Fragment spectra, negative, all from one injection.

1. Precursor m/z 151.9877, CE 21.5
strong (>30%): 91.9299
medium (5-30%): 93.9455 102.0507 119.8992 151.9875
Likely inorganic or metal-containing ion. Confidence 0.65. It comes off at 40.6 min.

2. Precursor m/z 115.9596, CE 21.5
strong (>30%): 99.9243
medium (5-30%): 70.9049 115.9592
Likely inorganic or metal-containing ion. A better scan would help confirm this. Confidence 0.77. The spectrum may be mixed. It comes off at 40.6 min.

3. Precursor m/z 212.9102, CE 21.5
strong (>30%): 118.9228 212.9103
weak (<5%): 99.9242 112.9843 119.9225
Likely inorganic or metal-containing ion. Confidence 0.80. It comes off at 40.7 min.

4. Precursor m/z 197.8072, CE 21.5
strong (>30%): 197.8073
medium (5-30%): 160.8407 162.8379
Likely inorganic or metal-containing ion. A better scan would help confirm this. Confidence 0.78. It comes off at 40.6 min.

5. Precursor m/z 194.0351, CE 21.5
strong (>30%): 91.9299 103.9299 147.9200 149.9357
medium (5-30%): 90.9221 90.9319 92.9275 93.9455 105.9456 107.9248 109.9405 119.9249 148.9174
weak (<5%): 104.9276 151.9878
Likely inorganic or metal-containing ion. Confidence 0.80. The spectrum may be mixed. It comes off at 40.6 min.

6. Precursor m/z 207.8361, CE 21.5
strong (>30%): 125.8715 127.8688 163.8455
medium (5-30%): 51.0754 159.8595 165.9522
Likely inorganic or metal-containing ion. Confidence 0.80. It comes off at 40.6 min.

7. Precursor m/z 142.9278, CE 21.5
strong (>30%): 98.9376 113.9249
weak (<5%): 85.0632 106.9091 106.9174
Likely inorganic or metal-containing ion. Confidence 0.65. It comes off at 40.6 min.

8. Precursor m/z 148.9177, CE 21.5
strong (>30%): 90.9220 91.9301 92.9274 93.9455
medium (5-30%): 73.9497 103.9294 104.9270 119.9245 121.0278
Likely inorganic or metal-containing ion. Confidence 0.80. It comes off at 40.6 min.

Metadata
Organism or sample type: Solanum lycopersicum
MS platform: Thermo Q Exactive Plus Orbitrap
Treatment: control (no waterlogging)
Strain: Moneymaker
Method: C30 reversed phase, negative mode
Material: roots
Extract: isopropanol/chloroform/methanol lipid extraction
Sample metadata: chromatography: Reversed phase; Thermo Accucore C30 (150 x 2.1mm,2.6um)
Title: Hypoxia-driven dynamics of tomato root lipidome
